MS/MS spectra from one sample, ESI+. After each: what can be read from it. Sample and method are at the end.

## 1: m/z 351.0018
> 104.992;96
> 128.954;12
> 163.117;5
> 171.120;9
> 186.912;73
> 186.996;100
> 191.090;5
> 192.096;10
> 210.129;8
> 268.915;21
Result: Likely salt cluster ion: C8H12O8Na5+. Estimated probability 0.97. RT 2.8 min.

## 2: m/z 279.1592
> 149.024;100 <C8H5O3+>
Result: Likely formula C16H22O4 ([M+H]+, ion C16H23O4+). Likely class: Benzene and substituted derivatives. Estimated probability 0.88. RT 2.9 min.
Chance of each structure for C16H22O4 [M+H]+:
  33% Dibutyl phthalate, CCCCOC(=O)c1ccccc1C(=O)OCCCC
  6% Octyl hydrogen phthalate, CCCCCCCCOC(=O)c1ccccc1C(=O)O
  4% Diisobutyl phthalate, CC(C)COC(=O)c1ccccc1C(=O)OCC(C)C
  57% not listed

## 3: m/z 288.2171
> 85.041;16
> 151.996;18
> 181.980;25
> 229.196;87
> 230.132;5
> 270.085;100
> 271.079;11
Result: Best ion formula, uncertain: C15H30NO4+. This scan alone may not settle the call. Much of the strong signal is not assigned to this ion. RT 3.0 min.

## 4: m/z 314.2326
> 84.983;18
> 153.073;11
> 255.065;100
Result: Best ion formula, uncertain: C17H32NO4+. This scan alone may not settle the call. Much of the strong signal is not assigned to this ion. RT 3.1 min.

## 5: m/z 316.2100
> 102.091;5 <C5H12NO+>
> 123.117;2 <C9H15+>
> 159.066;2 <C7H11O4+>
> 176.092;12 <C7H14NO4+>
> 216.124;37 <C10H18NO4+>
> 256.163;2
> 260.150;2 <C12H22NO5+ (loss of C4H8)>
> 316.213;100 <precursor>
Result: Tentatively COC(=O)CCC(=O)OCCN1C(C)(C)CC(O)CC1(C)C (C16H29NO5, [M+H]+). Estimated probability 0.64. RT 3.1 min.
Chance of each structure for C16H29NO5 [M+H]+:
  64% COC(=O)CCC(=O)OCCN1C(C)(C)CC(O)CC1(C)C
  6% C=C(CC(=O)OC)OOCCN1C(C)(C)CC(O)CC1(C)C
  3% COC(=O)CCC(=O)OCCN1C(C)(C)CCC(O)C1(C)C
  27% not listed

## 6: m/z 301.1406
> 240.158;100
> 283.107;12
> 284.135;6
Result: Best ion formula, uncertain: C16H22NaO4+. This scan alone may not settle the call. Much of the strong signal is not assigned to this ion. RT 3.4 min.

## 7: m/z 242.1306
> 168.058;100 <C9H11ClN+ (loss of C4H10O)>
> 186.069;43 <C9H13ClNO+ from *NC(C)C(O)c1cccc(Cl)c1>
> 242.132;30 <precursor>
Result: Likely threo-Dihydrobupropion, CC(NC(C)(C)C)C(O)c1cccc(Cl)c1 (C13H20ClNO, [M+H]+). Likely class: Benzene and substituted derivatives. Estimated probability 0.74. RT 3.5 min.
Chance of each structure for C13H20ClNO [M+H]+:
  74% threo-Dihydrobupropion, CC(NC(C)(C)C)C(O)c1cccc(Cl)c1
  3% 2-[tert-butyl(methyl)amino]-1-(2-chlorophenyl)ethanol, CN(CC(O)c1ccccc1Cl)C(C)(C)C (in silico)
  23% not listed

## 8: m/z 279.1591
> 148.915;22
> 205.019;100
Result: The ion is C16H23O4+. This scan alone may not settle the call. Much of the strong signal is not assigned to this ion. RT 3.6 min.

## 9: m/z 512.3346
> 104.107;41 <C5H14NO+>
> 184.074;100 <C5H15NO4P+>
> 494.325;13 <C24H49NO7P+ (loss of H2O)>
> 512.335;42 <precursor>
Result: A weak lead: LPC 16:0;O, C24H50NO8P, [M+H]+. Estimated probability 0.99. RT 3.7 min.

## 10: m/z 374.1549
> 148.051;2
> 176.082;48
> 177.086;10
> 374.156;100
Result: Tentatively Trazodone, O=c1n(CCCN2CCN(c3cccc(Cl)c3)CC2)nc2ccccn12 (C19H22ClN5O, [M+H]+). The selected precursor is its M+2 isotope peak. Estimated probability 0.67. RT 3.7 min.

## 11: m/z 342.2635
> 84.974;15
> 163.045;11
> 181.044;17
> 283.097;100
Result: Best ion formula, uncertain: C19H36NO4+. This scan alone may not settle the call. Much of the strong signal is not assigned to this ion. RT 3.7 min.

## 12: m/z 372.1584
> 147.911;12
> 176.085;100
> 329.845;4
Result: The ion is C19H23ClN5O+. This scan alone may not settle the call. Much of the strong signal is not assigned to this ion. RT 3.9 min.

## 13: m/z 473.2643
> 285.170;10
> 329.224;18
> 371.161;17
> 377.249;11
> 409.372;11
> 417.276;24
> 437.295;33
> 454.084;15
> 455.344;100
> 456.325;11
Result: Best ion formula, uncertain: C26H37N2O6+. Much of the strong signal is not assigned to this ion. RT 4.0 min.

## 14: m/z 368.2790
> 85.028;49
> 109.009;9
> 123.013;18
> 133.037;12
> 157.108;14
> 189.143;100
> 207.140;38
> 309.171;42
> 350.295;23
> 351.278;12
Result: Best ion formula, uncertain: C21H38NO4+. Much of the strong signal is not assigned to this ion. RT 4.1 min.

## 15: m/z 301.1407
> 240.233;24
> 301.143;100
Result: Best ion formula, uncertain: C16H22NaO4+. Another ion of the same compound would help confirm this. RT 4.2 min.

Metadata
Species: Homo sapiens
Mass spectrometer: LTQ Velos ETD
Preparation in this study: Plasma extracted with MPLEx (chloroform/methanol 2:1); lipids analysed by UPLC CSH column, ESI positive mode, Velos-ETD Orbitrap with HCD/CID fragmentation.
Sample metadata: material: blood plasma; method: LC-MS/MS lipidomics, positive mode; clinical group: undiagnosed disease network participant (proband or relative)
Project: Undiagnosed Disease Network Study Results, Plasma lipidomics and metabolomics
